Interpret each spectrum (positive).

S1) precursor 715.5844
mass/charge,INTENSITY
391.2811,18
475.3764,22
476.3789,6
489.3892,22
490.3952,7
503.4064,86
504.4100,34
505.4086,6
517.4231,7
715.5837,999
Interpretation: Tentative composition C43H80NaO6+. Elutes at 9.5 min.

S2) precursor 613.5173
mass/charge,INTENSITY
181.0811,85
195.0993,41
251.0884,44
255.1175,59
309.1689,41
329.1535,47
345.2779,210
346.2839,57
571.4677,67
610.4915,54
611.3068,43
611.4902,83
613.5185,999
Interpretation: Precursor loses C3H6 to 571.4677. Tentative composition C40H69O4+. This scan alone may not settle the call. Elutes at 9.2 min.

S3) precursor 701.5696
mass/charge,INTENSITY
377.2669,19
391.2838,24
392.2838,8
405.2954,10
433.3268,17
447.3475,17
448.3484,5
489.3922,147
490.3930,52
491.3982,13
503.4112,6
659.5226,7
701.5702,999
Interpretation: Ion C42H78NaO6+, likely [M+Na]+ of C42H78O6; structure open. Class: Glycerolipids. This scan alone may not settle the call. Confidence 0.86. Elutes at 9.7 min.

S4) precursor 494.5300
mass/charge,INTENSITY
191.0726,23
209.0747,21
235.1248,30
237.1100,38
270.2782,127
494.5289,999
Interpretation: Tentative composition C33H68NO+. Confidence 0.81. Elutes at 9.5 min.
Structure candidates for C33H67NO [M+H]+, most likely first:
  N,N-bis(2-hexyldecyl)formamide, CCCCCCCCC(CCCCCC)CN(C=O)CC(CCCCCC)CCCCCCCC 12%
  N-hexadecyl-N-methylhexadecanamide, CCCCCCCCCCCCCCCCN(C)C(=O)CCCCCCCCCCCCCCC 8%
  not listed 80%

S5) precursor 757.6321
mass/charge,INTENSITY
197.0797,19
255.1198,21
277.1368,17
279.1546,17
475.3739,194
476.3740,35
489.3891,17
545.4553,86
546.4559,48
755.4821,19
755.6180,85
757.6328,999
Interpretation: Tentative composition C46H86NaO6+. Elutes at 9.6 min.

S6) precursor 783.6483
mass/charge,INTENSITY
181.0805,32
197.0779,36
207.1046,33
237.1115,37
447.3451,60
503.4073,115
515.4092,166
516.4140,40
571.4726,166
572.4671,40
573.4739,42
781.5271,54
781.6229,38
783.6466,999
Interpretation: Ion C48H88NaO6+, likely [M+Na]+ of C48H88O6; structure open. This scan alone may not settle the call. Confidence 0.72. Elutes at 10.6 min.

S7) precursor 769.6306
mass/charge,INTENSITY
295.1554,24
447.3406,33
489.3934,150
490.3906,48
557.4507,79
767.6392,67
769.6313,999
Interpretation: Composition C47H86NaO6+; not identified further. This scan alone may not settle the call. Elutes at 9.4 min.

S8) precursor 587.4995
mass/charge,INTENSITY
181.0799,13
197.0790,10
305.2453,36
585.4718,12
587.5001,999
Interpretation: Composition C36H68NaO4+; not identified further. This scan alone may not settle the call. Confidence 0.91. Elutes at 9.5 min.

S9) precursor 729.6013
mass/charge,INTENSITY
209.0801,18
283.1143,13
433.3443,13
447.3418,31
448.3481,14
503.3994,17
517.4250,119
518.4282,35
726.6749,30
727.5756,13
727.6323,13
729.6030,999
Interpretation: Tentative composition C44H82NaO6+. This scan alone may not settle the call. Elutes at 10.1 min.

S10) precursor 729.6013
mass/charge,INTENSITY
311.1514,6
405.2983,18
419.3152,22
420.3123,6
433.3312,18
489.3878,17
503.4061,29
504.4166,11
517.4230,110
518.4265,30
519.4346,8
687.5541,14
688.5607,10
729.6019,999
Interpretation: Precursor loses C3H6 to 687.5541. Tentative composition C46H81O6+. Elutes at 11.0 min.

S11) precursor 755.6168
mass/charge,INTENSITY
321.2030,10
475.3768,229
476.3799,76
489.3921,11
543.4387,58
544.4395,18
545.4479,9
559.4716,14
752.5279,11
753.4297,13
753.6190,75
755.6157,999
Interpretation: Ion C48H83O6+, likely [M+H]+ of C48H82O6; structure open. Confidence 0.73. Elutes at 9.0 min.

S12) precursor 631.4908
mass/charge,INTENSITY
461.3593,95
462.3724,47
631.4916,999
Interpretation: Tentative composition C37H68NaO6+. Another ion of the same compound would help confirm this. Confidence 0.58. Elutes at 8.4 min.

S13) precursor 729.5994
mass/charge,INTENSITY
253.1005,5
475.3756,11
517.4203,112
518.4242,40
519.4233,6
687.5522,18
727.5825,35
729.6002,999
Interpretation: Precursor loses C3H6 to 687.5522. Ion C44H82NaO6+, likely [M+Na]+ of C44H82O6; structure open. This scan alone may not settle the call. Confidence 0.78. Elutes at 9.5 min.

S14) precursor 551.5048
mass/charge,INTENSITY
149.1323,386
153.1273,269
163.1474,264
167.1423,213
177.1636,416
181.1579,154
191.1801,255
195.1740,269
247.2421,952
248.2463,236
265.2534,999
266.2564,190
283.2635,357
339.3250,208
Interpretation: Composition C35H67O4+; not identified further. Class: Fatty Acyls. Confidence 0.92. Elutes at 8.5 min.

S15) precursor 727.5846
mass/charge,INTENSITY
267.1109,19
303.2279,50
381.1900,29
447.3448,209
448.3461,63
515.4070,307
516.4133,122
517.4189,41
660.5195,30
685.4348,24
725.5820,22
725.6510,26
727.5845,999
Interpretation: Ion C44H80NaO6+, likely [M+Na]+ of C44H80O6; structure open. Class: Glycerolipids. This scan alone may not settle the call. Confidence 0.87. Elutes at 8.7 min.

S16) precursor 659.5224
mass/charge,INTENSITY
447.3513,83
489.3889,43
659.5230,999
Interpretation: Tentative composition C39H72NaO6+. This scan alone may not settle the call. Elutes at 8.3 min.

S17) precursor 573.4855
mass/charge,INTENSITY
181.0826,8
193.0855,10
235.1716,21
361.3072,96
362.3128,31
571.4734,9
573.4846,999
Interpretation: Tentatively 2-[(Z)-heptadec-10-enoyl]oxyoctadecanoic acid, CCCCCCC=CCCCCCCCCC(=O)OC(CCCCCCCCCCCCCCCC)C(=O)O or a related isomer (C35H66O4, [M+Na]+). Class: Fatty Acyls. Another ion of the same compound would help confirm this. Confidence 0.51. Elutes at 8.5 min.

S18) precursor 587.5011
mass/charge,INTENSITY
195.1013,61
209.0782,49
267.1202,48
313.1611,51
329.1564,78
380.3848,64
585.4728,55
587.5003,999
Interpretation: Composition C36H68NaO4+; not identified further. This scan alone may not settle the call. Elutes at 9.0 min.

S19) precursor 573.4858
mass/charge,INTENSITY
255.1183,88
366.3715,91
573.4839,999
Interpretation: Tentative composition C35H66NaO4+. This scan alone may not settle the call. Elutes at 8.7 min.

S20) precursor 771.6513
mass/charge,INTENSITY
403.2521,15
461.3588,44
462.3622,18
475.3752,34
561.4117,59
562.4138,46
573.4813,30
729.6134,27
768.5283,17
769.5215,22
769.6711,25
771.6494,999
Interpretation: Tentative composition C49H87O6+. This scan alone may not settle the call. Elutes at 8.4 min.

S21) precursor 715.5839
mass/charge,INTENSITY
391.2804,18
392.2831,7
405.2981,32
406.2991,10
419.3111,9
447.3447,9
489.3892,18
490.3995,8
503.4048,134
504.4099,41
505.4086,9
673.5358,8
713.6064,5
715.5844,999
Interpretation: Tentative composition C43H80NaO6+. Elutes at 10.3 min.

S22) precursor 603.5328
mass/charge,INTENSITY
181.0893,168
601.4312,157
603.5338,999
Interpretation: Composition C37H72NaO4+; not identified further. Another ion of the same compound would help confirm this. Elutes at 10.5 min.

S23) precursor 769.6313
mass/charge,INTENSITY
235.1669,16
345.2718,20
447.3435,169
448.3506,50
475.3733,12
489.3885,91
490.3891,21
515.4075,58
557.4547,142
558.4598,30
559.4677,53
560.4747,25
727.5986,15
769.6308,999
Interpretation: Tentative composition C49H85O6+. This scan alone may not settle the call. Elutes at 10.1 min.

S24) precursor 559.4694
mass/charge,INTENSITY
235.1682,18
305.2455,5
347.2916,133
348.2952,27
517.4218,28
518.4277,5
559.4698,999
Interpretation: Precursor loses C3H6 to 517.4218. Tentative composition C34H64NaO4+. This scan alone may not settle the call. Confidence 0.73. Elutes at 8.2 min.
Structure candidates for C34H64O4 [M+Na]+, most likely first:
  FAHFA 34:1, CCCCCCC=CCCCCCCCC(=O)OC(CCCCCCCCC)CCCCCCCC(=O)O 5%
  12-hydroxy stearic acid-C16:1, CCCCCCC=CCCCCCCCC(=O)OC(CCCCCC)CCCCCCCCCCC(=O)O 5%
  13-(9Z-hexadecenoyloxy)-octadecanoate, CCCCCCC=CCCCCCCCC(=O)OC(CCCCC)CCCCCCCCCCCC(=O)O 4%
  5-(9Z-hexadecenoyloxy)-octadecanoate, CCCCCCC=CCCCCCCCC(=O)OC(CCCCCCCCCCCCC)CCCC(=O)O 4%
  16-[(Z)-octadec-9-enoyl]oxyhexadecanoic acid, CCCCCCCCC=CCCCCCCCC(=O)OCCCCCCCCCCCCCCCC(=O)O 3%
  not listed 79%

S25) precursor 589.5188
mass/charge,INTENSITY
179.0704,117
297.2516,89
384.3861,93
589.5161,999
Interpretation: Tentative composition C38H69O4+. Elutes at 9.9 min.

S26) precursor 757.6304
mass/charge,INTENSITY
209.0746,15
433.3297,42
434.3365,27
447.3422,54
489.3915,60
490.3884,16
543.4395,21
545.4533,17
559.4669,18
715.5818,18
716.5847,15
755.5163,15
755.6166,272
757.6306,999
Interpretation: Tentative composition C46H86NaO6+. This scan alone may not settle the call. Elutes at 10.3 min.

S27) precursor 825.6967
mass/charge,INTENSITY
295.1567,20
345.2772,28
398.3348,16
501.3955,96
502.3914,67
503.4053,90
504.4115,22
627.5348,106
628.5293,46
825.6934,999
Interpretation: Tentative composition C53H93O6+. This scan alone may not settle the call. Elutes at 9.6 min.

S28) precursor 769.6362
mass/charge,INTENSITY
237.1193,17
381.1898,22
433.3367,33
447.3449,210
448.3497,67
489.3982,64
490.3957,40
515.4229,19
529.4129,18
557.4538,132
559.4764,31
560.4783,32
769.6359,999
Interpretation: Tentative composition C49H85O6+. This scan alone may not settle the call. Confidence 0.71. Elutes at 10.8 min.

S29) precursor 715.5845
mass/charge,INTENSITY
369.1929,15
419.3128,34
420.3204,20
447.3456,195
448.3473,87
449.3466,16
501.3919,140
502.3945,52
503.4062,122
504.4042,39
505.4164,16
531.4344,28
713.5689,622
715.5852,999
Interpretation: Tentative composition C45H79O6+. This scan alone may not settle the call. Elutes at 9.0 min.

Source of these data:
Mass spectrometer: maXis
Study design: Synthetic mixtures of acyl esters were made by esterification with fatty acids of different chain lengths and analysed by LC-MS/MS to create reference MS/MS spectra. These spectra support reverse metabolomics searches of public data. No biological comparison is designed.
Run type: standard
Method: LC-MS/MS, maXis Q-ToF, positive mode
Material: synthetic acyl ester mixture with fatty acid C13:1
Study: Synthetic mixtures of acyl esters
